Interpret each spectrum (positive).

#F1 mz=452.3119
452.312|100 = C24H42N3O5+ precursor,
408.322|3 = C23H42N3O3+ (loss of CO2),
406.307|19 = C23H40N3O3+ (loss of CH2O2),
156.077|29 = C6H10N3O2+,
139.059|8,
138.055|22 = C7H8NO2+,
125.096|4 = C8H13O+,
112.087|4 = C5H10N3+,
110.071|49 = C5H8N3+,
109.101|5 = C8H13+,
107.086|7 = C8H11+,
97.101|7 = C7H13+,
95.086|6 = C7H11+,
95.060|6 = C5H7N2+,
84.081|5 = C5H10N+,
81.070|5 = C6H9+,
69.070|4 = C5H9+,
67.055|4 = C5H7+
Result: C24H42N3O5+; most likely C24H41N3O5 as [M+H]+. No structure assigned. This scan alone may not settle the call. (p = 0.86). It comes off at 4.2 min.
Candidates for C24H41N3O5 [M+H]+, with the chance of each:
  O=C(O)CCCCCCCCCCCCCCCCC(=O)NC(Cc1cnc[nH]1)C(=O)O (in silico) 10%
  O=C(CCCCCCCC1OC1CCCCCCCCO)NC(Cc1cnc[nH]1)C(=O)O (in silico) 3%
  other 87%

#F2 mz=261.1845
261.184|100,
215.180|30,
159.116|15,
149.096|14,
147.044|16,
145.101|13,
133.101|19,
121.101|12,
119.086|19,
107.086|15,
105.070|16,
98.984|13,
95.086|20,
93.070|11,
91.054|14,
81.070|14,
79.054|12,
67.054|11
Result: Mass differences fit CH2O2 to 215.180. By mass alone: 159.116 C12H15+, 145.101 C11H13+, 133.101 C10H13+, 121.101 C9H13+, 119.086 C9H11+, 107.086 C8H11+, 105.070 C8H9+, 95.086 C7H11+, 93.070 C7H9+, 91.054 C7H7+, 81.070 C6H9+, 79.054 C6H7+, 67.054 C5H7+. Formula: undetermined. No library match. It comes off at 4.1 min.

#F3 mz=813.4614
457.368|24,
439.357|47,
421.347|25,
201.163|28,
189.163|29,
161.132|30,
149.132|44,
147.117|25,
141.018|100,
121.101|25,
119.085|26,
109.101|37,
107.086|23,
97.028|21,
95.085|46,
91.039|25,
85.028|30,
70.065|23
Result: By mass alone: 161.132 C12H17+, 149.132 C11H17+, 147.117 C11H15+, 141.018 C6H5O4+, 121.101 C9H13+, 119.085 C9H11+, 109.101 C8H13+, 107.086 C8H11+, 97.028 C5H5O2+, 95.085 C7H11+, 91.039 C3H7O3+, 85.028 C4H5O2+, 70.065 C4H8N+. Formula: undetermined. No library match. It comes off at 4.2 min.

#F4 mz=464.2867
446.278|2,
418.333|3,
335.277|8,
334.274|22 = C21H36NO2+,
316.263|3,
293.212|6 = C18H29O3+,
211.133|8 = C12H19O3+,
193.122|4,
173.117|5 = C9H17O3+,
152.057|8 = C5H6N5O+,
139.112|10 = C9H15O+,
137.046|9 = C5H5N4O+,
136.062|100 = C5H6N5+,
130.086|3,
118.086|3,
109.101|3,
86.097|3,
84.081|15 = C5H10N+
Result: Tentative composition C23H38N5O5+. (p = 0.72). It comes off at 4.2 min.

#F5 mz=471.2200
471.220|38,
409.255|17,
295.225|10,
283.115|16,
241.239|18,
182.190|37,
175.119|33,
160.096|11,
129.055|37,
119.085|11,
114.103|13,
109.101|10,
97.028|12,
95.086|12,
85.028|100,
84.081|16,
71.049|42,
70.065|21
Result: By mass alone: 129.055 C6H9O3+, 119.085 C9H11+, 114.103 C5H12N3+, 109.101 C8H13+, 97.028 C5H5O2+, 95.086 C7H11+, 85.028 C4H5O2+, 84.081 C5H10N+, 71.049 C4H7O+, 70.065 C4H8N+. Formula: undetermined. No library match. It comes off at 4.1 min.

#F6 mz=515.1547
303.085|2,
184.073|6,
178.057|2,
177.055|100 = C10H9O3+,
145.028|22 = C9H5O2+,
127.039|5 = C6H7O3+,
109.028|5 = C6H5O2+,
86.096|3,
84.081|5,
70.065|3
Result: Tentative composition C26H27O11+. (p = 0.90). It comes off at 4.1 min.

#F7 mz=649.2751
368.119|9,
367.117|98 = C21H19O6+,
355.117|21 = C20H19O6+,
336.094|10,
335.091|82 = C20H15O5+,
320.067|16 = C19H12O5+•,
307.096|9 = C19H15O4+,
304.072|7,
303.065|33 = C19H11O4+,
265.154|8 = C14H21N2O3+,
231.065|24 = C13H11O4+,
213.055|32 = C13H9O3+,
201.055|100 = C12H9O3+,
177.055|38 = C10H9O3+,
167.070|43 = C9H11O3+,
155.070|7 = C8H11O3+,
145.028|11 = C9H5O2+,
70.065|11 = C4H8N+
Result: C35H41N2O10+; most likely C35H40N2O10 as [M+H]+. No structure assigned. (p = 0.85). It comes off at 4.1 min.
Candidates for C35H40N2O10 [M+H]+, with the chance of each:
  COc1cc(C=CC(=O)NCCCCNC(=O)C=Cc2cc(OC)c3c(c2)C(CO)C(c2cc(OC)c(O)c(OC)c2)O3)ccc1O (in silico) 10%
  other 90%

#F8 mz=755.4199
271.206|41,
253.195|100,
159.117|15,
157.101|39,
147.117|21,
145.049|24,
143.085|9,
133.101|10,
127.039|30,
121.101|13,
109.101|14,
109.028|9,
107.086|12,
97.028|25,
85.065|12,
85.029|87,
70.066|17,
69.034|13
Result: By mass alone: 159.117 C12H15+, 157.101 C12H13+, 147.117 C11H15+, 143.085 C11H11+, 133.101 C10H13+, 127.039 C6H7O3+, 121.101 C9H13+, 109.101 C8H13+, 109.028 C6H5O2+, 107.086 C8H11+, 97.028 C5H5O2+, 85.065 C5H9O+, 85.029 C4H5O2+, 70.066 C4H8N+, 69.034 C4H5O+. Formula: undetermined. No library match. It comes off at 4.1 min.

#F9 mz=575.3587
413.304|9 = C27H41O3+,
395.294|12 = C27H39O2+,
271.205|50 = C19H27O+,
254.199|9,
253.195|100 = C19H25+,
197.133|7 = C15H17+,
171.117|9 = C13H15+,
159.117|15 = C12H15+,
157.101|32 = C12H13+,
147.117|16 = C11H15+,
145.101|8 = C11H13+,
133.101|8 = C10H13+,
127.039|7 = C6H7O3+,
121.101|13 = C9H13+,
109.101|11 = C8H13+,
107.085|10 = C8H11+,
97.029|7 = C5H5O2+,
85.029|25 = C4H5O2+
Result: Tentatively C=C1CCC2(OC1)OC1CC3C4CC=C5CC(OC6OC(CO)C(O)C(O)C6O)CCC5(C)C4CCC3(C)C1C2C or a related isomer (C33H50O8, [M+H]+). (p = 0.52). It comes off at 4.1 min.
Candidates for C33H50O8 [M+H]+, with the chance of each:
  C=C1CCC2(OC1)OC1CC3C4CC=C5CC(OC6OC(CO)C(O)C(O)C6O)CCC5(C)C4CCC3(C)C1C2C 19%
  other 81%

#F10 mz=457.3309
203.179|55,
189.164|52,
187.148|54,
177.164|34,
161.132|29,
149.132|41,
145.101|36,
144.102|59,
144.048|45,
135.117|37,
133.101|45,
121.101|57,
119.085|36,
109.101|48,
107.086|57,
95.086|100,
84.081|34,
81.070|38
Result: By mass alone: 161.132 C12H17+, 149.132 C11H17+, 145.101 C11H13+, 144.102 C7H14NO2+, 135.117 C10H15+, 133.101 C10H13+, 121.101 C9H13+, 119.085 C9H11+, 109.101 C8H13+, 107.086 C8H11+, 95.086 C7H11+, 84.081 C5H10N+, 81.070 C6H9+. Formula: undetermined. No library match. It comes off at 4.1 min.

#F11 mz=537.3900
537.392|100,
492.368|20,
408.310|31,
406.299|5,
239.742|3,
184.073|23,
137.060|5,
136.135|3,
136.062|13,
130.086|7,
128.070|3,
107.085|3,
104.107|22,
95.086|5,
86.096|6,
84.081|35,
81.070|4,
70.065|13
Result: Mass differences fit CH3NO to 492.368. By mass alone: 128.070 C6H10NO2+, 107.085 C8H11+, 104.107 C5H14NO+, 95.086 C7H11+, 86.096 C5H12N+, 84.081 C5H10N+, 81.070 C6H9+, 70.065 C4H8N+. Formula: undetermined. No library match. It comes off at 4.1 min.

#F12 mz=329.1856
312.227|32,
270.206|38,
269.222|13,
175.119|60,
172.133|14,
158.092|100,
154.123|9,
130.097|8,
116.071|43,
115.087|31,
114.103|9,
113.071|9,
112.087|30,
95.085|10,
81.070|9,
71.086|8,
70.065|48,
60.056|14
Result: Tentative composition C19H25N2O3+. It comes off at 4.2 min.

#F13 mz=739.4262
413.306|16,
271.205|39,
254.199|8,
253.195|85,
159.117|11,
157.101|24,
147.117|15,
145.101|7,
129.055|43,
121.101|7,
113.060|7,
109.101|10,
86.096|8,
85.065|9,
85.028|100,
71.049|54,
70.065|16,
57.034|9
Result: By mass alone: 159.117 C12H15+, 157.101 C12H13+, 147.117 C11H15+, 145.101 C11H13+, 129.055 C6H9O3+, 121.101 C9H13+, 113.060 C6H9O2+, 109.101 C8H13+, 86.096 C5H12N+, 85.065 C5H9O+, 85.028 C4H5O2+, 71.049 C4H7O+, 70.065 C4H8N+, 57.034 C3H5O+. Formula: undetermined. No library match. It comes off at 4.1 min.

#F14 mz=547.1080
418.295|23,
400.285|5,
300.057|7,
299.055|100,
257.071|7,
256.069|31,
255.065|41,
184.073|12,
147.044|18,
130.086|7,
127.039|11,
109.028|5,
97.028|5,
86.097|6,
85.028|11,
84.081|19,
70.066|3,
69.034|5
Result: By mass alone: 130.086 C6H12NO2+, 127.039 C6H7O3+, 109.028 C6H5O2+, 86.097 C5H12N+, 85.028 C4H5O2+, 84.081 C5H10N+. Formula: undetermined. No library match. It comes off at 4.1 min.

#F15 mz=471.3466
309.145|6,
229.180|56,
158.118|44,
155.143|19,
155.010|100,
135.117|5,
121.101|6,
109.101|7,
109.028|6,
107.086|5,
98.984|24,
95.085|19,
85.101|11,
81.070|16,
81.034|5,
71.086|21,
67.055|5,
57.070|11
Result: Tentative composition C30H47O4+. This scan alone may not settle the call. Much of the strong signal is not assigned to this ion. It comes off at 4.2 min.

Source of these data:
Source given for the study: C57BL/6N
MS platform: Q Exactive
Latitude and longitude as deposited: 42.06 N, 87.67 W
Material: control food
Time: surgery
Extract: methanol-water (1:1)
Method: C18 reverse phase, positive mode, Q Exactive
Data set: ONR Primary - Stool
Tags: sleep, GNPS, ONR, Stool, Metabolomics
MassIVE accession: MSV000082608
